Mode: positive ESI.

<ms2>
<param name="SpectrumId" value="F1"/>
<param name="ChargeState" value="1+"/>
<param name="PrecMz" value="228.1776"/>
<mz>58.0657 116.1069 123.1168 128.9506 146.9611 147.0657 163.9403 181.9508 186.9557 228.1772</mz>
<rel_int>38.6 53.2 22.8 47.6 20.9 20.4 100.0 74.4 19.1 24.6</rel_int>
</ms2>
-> Small ions: 123.1168 C9H15+, 58.0657 C3H8N+. No confident formula. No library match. Retention 112 s.

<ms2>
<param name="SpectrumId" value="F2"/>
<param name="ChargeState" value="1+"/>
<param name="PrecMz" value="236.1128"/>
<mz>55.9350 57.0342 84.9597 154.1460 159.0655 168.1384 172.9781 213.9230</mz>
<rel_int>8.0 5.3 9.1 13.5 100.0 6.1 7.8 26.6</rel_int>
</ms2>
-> Likely triacetin, CC(=O)OCC(COC(C)=O)OC(C)=O (C9H14O6, [M+NH4]+). Retention 134 s.
Possible structures for C9H14O6 [M+NH4]+ (probability): 0.85 triacetin, CC(=O)OCC(COC(C)=O)OC(C)=O | 0.15 not listed
Peak assignments: 159.0655 C7H11O4+ loss of C2H7NO2 | 57.0342 C3H5O+ loss of C6H13NO5

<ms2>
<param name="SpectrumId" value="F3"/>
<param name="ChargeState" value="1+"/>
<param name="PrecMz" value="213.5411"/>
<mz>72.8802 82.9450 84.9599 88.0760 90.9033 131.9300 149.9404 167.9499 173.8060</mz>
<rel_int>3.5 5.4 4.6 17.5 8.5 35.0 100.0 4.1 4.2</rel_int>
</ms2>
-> Likely inorganic or metal-containing ion. Retention 158 s.

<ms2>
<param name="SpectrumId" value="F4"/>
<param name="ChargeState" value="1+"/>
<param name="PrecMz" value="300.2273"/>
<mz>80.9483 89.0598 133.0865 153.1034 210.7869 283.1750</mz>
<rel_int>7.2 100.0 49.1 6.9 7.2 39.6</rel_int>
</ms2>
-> Small ions: 133.0865 C6H13O3+, 89.0598 C4H9O2+. Often a marker: 133.0865 (polyethylene glycol unit), 89.0598 (polyethylene glycol unit); isomers are possible. No confident formula. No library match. Retention 181 s.

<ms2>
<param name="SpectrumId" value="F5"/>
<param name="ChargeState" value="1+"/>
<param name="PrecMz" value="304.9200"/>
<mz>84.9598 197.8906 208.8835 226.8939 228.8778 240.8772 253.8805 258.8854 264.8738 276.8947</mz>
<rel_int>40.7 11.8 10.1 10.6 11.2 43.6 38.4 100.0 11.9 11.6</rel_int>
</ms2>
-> Likely inorganic or metal-containing ion. Retention 502 s.

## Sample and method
Instrument: Q Exactive
Study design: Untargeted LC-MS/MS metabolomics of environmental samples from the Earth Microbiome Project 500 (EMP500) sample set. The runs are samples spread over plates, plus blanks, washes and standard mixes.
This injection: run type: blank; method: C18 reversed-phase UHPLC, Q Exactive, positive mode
Data set: EMP 500 Metabolomics
